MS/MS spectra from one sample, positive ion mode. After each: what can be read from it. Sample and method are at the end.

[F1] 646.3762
79.054 19 C6H7+
81.070 26 C6H9+
83.086 9 C6H11+
93.070 7 C7H9+
95.085 28 C7H11+
97.101 44 C7H13+
105.070 9 C8H9+
107.085 22 C8H11+
109.101 7 C8H13+
111.080 4
123.080 76
125.096 67
135.080 17
141.091 21 C8H13O2+
143.107 5 C8H15O2+
151.075 9 C9H11O2+
153.091 43 C9H13O2+
169.086 8 C9H13O3+
171.102 12 C9H15O3+
187.096 18 C9H15O4+
189.112 38 C9H17O4+
217.143 20 C11H21O4+
227.127 100 C12H19O4+
243.121 10 C12H19O5+
245.138 5 C12H21O5+
273.169 5 C14H25O5+
379.211 7 C21H31O6+
395.205 14 C21H31O7+
397.222 12 C21H33O7+
413.216 48 C21H33O8+
425.252 4 C23H37O7+
441.248 46 C23H37O8+
443.264 16 C23H39O8+
565.296 9
583.310 16 C30H47O11+ (C2H9NO lost)
611.341 33 C32H51O11+ (H2O + NH3 lost)
What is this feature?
Ion C32H56NO12+, likely [M+NH4]+ of C32H52O12; structure open. RT 354 s.

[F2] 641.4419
81.070 32 C6H9+
83.086 23 C6H11+
93.070 30 C7H9+
95.085 75 C7H11+
97.101 21 C7H13+
105.070 27 C8H9+
107.085 51 C8H11+
109.101 28 C8H13+
119.085 22 C9H11+
121.101 25
133.101 19 C10H13+
135.080 26
135.117 20 C10H15+
137.132 63 C10H17+
147.117 19 C11H15+
155.143 32 C10H19O+
157.101 19 C12H13+
159.080 19 C11H11O+
173.096 34 C12H13O+
175.112 18 C12H15O+
187.111 19 C13H15O+
199.111 21 C14H15O+
199.148 21 C15H19+
211.111 19 C15H15O+
215.143 25 C15H19O+
225.127 20 C16H17O+
227.143 23 C16H19O+
229.158 30 C16H21O+
241.158 50 C17H21O+
255.175 31 C18H23O+
281.190 26 C20H25O+
335.236 19 C24H31O+
417.314 19 C30H41O+
435.325 53 C30H43O2+
605.421 24 C39H57O5+ (2 H2O lost)
623.431 100 C39H59O6+ (H2O lost)
Identity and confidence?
Tentative composition C39H61O7+. This ion alone may not settle the call. RT 355 s.

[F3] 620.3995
79.054 8 C6H7+
81.070 8 C6H9+
83.086 17 C6H11+
87.044 15 C4H7O2+
89.060 69 C4H9O2+
93.070 10 C7H9+
97.101 65 C7H13+
107.085 25 C8H11+
109.101 7 C8H13+
119.085 5 C9H11+
121.065 24 C8H9O+
125.096 100
133.086 32 C6H13O3+
135.080 20
143.107 9 C8H15O2+
147.080 14 C10H11O+
149.096 6 C10H13O+
153.091 20 C9H13O2+
165.091 11 C10H13O2+
171.101 20 C9H15O3+
177.112 7 C8H17O4+
189.112 57 C9H17O4+
199.132 8 C11H19O3+
217.143 26 C11H21O4+
227.128 53 C12H19O4+
233.190 29 C16H25O+
245.138 14 C12H21O5+
273.169 10 C14H25O5+
277.216 27 C18H29O2+
369.227 34 C20H33O6+
387.237 30 C20H35O7+
415.269 25 C22H39O7+
443.263 26 C23H39O8+
539.320 10 C29H47O9+ (C2H11NO2 lost)
585.362 17 C31H53O10+ (H2O + NH3 lost)
603.408 9
Best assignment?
Ion C31H58NO11+, likely [M+NH4]+ of C31H54O11; structure open. A better scan would help confirm this. RT 357 s.

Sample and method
Species named by the depositors: Homo sapiens
Instrument: Q Exactive
Preparation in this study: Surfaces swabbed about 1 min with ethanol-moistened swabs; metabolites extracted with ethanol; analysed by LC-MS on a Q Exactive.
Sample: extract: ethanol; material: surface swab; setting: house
Study: Homechem LCMS data
Tags: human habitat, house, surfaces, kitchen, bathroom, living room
